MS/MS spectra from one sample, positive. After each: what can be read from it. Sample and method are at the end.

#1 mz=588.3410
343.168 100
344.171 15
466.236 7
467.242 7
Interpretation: Formula candidates: C29H50NO11+ (100% of fragment height). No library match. tR 4.4 min.

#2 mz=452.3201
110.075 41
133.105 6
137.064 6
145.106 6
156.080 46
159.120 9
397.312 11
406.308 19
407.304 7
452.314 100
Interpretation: Formula: undetermined. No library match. tR 4.6 min.

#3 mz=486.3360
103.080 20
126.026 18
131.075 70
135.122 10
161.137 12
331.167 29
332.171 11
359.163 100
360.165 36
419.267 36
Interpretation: Formula: undetermined. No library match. tR 4.6 min.

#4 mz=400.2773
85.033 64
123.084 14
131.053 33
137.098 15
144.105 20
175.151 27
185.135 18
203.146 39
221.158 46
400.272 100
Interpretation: Formula: undetermined. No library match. tR 4.7 min.

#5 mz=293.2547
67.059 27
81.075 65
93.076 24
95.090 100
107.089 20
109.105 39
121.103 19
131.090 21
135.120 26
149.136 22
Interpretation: Formula: undetermined. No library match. tR 5.9 min.

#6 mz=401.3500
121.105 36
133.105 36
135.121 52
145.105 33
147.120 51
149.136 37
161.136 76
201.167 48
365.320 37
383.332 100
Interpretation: Formula: undetermined. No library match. tR 5.9 min.

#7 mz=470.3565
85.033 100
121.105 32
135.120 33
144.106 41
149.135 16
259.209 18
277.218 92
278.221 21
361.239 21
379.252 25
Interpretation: Formula: undetermined. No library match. tR 6.2 min.

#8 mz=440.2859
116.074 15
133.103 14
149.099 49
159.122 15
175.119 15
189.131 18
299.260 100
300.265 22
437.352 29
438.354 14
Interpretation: Formula: undetermined. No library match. tR 6.3 min.

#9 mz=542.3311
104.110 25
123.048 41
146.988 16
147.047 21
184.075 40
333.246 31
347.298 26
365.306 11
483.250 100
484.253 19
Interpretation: Formula candidates: C32H48NO4S+ (82% of fragment height). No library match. tR 6.5 min.

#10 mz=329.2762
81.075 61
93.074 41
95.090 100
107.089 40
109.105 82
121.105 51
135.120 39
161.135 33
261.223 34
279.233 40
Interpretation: Formula: undetermined. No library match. tR 6.6 min.

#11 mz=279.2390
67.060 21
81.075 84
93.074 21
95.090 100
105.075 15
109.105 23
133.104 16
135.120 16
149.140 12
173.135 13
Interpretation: Formula: undetermined. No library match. tR 6.7 min.

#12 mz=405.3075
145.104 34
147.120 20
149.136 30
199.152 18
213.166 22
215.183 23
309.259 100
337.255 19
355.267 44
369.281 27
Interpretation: Formula: undetermined. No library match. tR 6.8 min.

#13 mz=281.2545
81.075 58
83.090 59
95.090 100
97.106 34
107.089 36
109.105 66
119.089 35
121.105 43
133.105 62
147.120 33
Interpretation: Formula: undetermined. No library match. tR 6.8 min.

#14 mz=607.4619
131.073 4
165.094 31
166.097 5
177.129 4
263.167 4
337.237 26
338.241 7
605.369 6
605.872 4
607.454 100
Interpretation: Tentative composition C34H64NaO7+. tR 7.5 min.
Peak formulas, by exact mass: 607.454 C34H64NaO7+ (precursor) | 263.167 C16H23O3+ | 177.129 C12H17O+ | 165.094 C10H13O2+

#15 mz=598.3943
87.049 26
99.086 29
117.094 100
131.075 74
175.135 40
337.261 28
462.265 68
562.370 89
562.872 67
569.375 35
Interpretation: Neutral losses: 2 H2O to 562.370. Formula: undetermined. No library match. tR 7.5 min.

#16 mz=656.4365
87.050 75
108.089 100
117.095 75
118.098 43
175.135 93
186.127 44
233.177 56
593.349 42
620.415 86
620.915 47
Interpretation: Neutral losses: 2 H2O to 620.415. Formula: undetermined. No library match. tR 7.9 min.

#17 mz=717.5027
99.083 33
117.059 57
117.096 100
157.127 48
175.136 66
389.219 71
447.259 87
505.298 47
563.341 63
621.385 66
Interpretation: Formula: undetermined. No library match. tR 8.8 min.

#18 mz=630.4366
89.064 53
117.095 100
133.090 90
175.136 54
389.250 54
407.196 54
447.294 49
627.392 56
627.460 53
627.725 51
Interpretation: Likely siloxane background ion. This scan alone may not settle the call. (p = 0.82). tR 9.0 min.

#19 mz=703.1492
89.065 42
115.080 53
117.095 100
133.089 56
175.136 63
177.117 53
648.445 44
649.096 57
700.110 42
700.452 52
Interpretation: Likely siloxane background ion. This scan alone may not settle the call. (p = 0.93). tR 9.5 min.

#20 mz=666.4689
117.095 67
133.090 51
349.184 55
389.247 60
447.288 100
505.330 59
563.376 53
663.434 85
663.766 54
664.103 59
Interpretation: Formula: undetermined. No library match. tR 9.6 min.

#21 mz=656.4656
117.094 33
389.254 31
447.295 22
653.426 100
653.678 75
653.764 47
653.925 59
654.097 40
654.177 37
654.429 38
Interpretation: Tentative composition C32H66NO12+. The call may need more than this one scan. Some main peaks are unassigned, so the spectrum may be mixed. tR 9.8 min.

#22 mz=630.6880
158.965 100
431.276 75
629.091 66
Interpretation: Likely inorganic or metal-containing ion. This scan alone may not settle the call. (p = 0.77). tR 11.5 min.

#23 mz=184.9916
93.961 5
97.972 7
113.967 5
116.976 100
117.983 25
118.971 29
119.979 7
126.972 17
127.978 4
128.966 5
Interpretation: Likely inorganic or metal-containing ion. (p = 0.80). tR 12.3 min.

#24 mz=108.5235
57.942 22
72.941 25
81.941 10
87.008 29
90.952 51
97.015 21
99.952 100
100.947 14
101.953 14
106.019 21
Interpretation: Likely inorganic or metal-containing ion. (p = 0.80). tR 12.4 min.

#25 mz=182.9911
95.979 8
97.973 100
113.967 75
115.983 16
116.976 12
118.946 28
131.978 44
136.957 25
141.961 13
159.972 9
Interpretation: Likely inorganic or metal-containing ion. (p = 0.80). tR 12.5 min.

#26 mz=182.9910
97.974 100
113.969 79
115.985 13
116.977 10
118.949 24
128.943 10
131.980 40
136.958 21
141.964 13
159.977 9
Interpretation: Likely inorganic or metal-containing ion. (p = 0.80). tR 12.5 min.

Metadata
Organism or sample type: Mus musculus
Instrument: impact
This injection: treatment: uninfected control; time: day 17 post-infection; infection phase: post; latitude and longitude as deposited: 32.84 N, 117.26 W; extract: 50% methanol; health: healthy; material: feces; method: LC-MS C18 positive ESI, maXis Impact
